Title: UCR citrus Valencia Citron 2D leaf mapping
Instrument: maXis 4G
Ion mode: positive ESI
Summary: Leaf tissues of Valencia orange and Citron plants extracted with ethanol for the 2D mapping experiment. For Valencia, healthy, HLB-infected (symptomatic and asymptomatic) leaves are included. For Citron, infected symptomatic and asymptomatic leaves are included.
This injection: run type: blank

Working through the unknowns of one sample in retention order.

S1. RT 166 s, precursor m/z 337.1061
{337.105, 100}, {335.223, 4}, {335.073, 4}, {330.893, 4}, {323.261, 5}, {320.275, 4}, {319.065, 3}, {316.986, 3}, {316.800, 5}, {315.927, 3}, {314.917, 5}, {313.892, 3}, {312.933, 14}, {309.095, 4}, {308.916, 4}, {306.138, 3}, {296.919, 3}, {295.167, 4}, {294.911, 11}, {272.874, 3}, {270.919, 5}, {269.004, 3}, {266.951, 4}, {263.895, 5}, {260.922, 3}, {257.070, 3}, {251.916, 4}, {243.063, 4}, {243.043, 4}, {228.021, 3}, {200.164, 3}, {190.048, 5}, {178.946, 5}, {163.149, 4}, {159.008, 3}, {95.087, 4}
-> Ion formula probably C18H18NaO5+. This scan alone may not settle the call.

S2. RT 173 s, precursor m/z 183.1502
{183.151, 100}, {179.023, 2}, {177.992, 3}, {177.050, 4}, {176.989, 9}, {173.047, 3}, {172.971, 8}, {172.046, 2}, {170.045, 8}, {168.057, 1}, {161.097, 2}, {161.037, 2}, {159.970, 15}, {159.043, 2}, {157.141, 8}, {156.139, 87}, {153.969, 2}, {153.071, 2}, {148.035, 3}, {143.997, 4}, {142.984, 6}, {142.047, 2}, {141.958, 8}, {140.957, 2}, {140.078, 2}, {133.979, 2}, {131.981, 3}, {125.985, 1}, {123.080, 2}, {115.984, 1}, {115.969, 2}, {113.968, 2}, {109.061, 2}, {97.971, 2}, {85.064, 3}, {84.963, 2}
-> C10H19N2O+; most likely C10H18N2O as [M+H]+. No structure assigned. This scan alone may not settle the call. Estimated probability 0.91.
Peak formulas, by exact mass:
156.139: C9H18NO+ (HCN lost)
183.151: precursor

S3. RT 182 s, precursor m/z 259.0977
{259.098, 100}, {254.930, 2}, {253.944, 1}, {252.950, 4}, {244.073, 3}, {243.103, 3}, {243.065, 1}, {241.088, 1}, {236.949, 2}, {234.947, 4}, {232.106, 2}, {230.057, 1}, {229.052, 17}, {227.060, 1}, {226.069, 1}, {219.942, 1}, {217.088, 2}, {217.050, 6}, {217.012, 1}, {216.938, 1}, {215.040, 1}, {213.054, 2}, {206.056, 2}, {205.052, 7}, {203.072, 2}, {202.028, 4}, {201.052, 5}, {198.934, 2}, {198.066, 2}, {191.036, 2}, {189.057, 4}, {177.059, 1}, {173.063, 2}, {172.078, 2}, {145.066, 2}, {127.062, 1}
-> Ion formula probably C15H15O4+.

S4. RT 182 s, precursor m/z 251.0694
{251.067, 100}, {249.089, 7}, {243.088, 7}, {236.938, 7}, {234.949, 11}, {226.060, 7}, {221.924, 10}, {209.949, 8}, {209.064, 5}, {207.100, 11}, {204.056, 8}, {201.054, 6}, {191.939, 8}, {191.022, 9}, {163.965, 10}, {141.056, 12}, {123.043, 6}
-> Ion formula probably C14H12NaO3+. This ion alone may not settle the call.

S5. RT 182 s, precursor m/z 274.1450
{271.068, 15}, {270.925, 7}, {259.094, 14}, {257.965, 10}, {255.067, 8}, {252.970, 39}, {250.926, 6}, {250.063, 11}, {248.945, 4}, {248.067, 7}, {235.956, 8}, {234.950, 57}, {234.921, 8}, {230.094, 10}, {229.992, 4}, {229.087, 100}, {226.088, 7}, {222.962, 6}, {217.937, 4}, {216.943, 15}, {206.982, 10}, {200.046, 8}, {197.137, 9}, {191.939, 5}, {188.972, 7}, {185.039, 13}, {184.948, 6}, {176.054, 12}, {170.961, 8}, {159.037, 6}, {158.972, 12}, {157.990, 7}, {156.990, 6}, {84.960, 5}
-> Ion formula probably C16H20NO3+. This scan alone may not settle the call. Some main peaks are unassigned, so the spectrum may be mixed.

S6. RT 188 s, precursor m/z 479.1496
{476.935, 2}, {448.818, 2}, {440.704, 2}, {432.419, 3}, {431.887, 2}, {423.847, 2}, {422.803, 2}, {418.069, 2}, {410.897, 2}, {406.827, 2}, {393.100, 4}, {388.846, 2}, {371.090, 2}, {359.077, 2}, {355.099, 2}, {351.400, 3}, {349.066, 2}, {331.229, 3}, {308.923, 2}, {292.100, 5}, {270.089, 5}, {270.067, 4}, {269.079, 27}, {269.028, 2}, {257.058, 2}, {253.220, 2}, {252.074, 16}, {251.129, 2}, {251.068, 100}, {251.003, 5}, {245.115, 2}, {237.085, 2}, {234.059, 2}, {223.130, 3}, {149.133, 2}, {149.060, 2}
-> Formula candidates: C18H27N2O13+, score 0.10.

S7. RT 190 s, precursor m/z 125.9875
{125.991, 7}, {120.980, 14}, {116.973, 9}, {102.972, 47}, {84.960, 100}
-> Reads as inorganic or metal-containing ion. Estimated probability 0.80.

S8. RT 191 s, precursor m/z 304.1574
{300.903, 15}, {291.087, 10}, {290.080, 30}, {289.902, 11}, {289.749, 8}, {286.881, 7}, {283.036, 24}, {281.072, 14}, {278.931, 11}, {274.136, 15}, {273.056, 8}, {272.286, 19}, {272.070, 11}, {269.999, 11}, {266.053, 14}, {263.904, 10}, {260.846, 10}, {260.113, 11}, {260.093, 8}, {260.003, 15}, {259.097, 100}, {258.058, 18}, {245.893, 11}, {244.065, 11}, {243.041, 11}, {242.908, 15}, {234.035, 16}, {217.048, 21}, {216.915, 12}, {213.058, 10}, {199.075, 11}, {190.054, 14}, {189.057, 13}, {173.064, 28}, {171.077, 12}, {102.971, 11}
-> Ion formula probably C17H22NO4+. This scan alone may not settle the call. Some main peaks are unassigned, so the spectrum may be mixed.

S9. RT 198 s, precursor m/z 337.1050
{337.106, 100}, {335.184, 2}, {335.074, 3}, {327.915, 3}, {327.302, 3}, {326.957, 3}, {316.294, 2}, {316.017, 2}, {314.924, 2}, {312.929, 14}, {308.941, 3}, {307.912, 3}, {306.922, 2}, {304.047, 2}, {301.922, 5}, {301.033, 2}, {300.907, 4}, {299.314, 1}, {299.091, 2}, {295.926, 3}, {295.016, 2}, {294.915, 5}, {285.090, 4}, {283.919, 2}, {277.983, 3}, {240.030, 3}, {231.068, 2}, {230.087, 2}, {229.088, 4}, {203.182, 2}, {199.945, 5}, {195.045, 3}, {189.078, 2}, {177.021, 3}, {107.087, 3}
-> Ion formula probably C20H17O5+. This scan alone may not settle the call.

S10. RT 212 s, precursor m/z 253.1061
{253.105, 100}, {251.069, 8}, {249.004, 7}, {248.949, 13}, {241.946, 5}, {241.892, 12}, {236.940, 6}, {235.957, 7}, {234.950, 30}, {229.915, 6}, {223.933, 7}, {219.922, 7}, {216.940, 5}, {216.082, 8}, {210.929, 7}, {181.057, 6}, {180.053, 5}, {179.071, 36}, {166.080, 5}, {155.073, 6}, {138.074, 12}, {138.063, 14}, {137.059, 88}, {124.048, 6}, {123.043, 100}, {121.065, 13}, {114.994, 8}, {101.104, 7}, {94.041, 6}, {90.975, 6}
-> Ion formula probably C13H17O5+. Estimated probability 0.57.
Peak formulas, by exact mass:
121.065: C8H9O+
123.043: C7H7O2+
137.059: C8H9O2+
179.071: C10H11O3+ (C3H6O2 lost)
253.105: precursor

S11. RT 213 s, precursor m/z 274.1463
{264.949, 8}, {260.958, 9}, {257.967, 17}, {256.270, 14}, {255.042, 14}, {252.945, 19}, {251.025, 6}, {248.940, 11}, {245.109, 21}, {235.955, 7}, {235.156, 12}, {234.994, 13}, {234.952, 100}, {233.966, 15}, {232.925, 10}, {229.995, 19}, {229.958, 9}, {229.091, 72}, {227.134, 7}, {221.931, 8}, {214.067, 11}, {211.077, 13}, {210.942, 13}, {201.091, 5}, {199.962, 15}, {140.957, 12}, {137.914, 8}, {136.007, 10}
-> Ion formula probably C16H20NO3+. This scan alone may not settle the call. Some main peaks are unassigned, so the spectrum may be mixed.

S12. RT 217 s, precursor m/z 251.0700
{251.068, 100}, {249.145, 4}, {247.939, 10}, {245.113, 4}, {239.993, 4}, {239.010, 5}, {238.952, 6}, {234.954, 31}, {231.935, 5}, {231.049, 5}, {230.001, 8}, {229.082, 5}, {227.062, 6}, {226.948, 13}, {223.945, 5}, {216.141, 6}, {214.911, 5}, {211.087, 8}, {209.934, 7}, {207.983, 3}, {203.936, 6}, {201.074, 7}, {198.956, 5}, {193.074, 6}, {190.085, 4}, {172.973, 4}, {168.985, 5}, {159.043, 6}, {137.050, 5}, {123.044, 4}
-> The ion is C14H12NaO3+. This ion alone may not settle the call.

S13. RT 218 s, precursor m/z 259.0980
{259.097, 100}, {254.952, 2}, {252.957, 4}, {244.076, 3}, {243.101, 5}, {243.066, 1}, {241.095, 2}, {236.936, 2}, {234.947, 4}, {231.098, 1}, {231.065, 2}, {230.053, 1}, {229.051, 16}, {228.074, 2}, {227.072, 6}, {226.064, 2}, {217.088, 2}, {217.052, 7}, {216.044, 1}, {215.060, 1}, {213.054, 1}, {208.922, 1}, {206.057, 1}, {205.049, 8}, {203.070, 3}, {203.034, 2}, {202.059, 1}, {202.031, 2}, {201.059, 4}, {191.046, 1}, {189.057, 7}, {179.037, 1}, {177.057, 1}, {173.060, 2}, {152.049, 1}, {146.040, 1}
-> The ion is C15H15O4+. This scan alone may not settle the call.

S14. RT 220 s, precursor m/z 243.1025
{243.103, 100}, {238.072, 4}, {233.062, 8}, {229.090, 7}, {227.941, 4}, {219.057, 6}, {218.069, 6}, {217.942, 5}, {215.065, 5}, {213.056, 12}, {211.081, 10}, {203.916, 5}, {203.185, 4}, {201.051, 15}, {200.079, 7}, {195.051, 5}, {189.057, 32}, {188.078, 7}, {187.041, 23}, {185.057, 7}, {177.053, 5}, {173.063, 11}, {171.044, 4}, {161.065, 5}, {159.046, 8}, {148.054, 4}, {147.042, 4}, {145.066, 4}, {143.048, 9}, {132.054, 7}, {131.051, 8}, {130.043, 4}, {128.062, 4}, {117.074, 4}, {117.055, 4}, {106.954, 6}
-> Ion formula probably C15H15O3+.

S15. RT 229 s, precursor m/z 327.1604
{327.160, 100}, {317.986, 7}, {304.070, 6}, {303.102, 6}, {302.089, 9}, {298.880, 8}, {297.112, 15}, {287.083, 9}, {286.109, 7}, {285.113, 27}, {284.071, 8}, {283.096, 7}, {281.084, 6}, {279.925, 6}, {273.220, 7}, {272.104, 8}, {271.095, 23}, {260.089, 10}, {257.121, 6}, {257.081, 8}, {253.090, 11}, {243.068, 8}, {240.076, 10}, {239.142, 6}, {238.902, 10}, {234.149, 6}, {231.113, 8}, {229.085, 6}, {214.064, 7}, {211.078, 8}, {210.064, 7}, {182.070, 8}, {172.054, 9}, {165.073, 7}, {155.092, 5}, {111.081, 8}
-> The ion is C20H23O4+. This scan alone may not settle the call.

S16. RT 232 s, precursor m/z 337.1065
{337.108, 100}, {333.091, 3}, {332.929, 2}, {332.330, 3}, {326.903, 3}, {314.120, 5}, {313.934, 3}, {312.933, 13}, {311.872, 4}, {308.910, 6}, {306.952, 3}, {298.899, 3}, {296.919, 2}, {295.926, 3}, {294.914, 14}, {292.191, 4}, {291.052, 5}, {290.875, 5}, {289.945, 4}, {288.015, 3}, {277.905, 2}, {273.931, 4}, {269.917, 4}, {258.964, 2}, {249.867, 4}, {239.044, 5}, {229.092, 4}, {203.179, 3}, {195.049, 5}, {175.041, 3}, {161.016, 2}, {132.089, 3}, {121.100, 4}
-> Ion formula probably C18H18NaO5+. This scan alone may not settle the call.
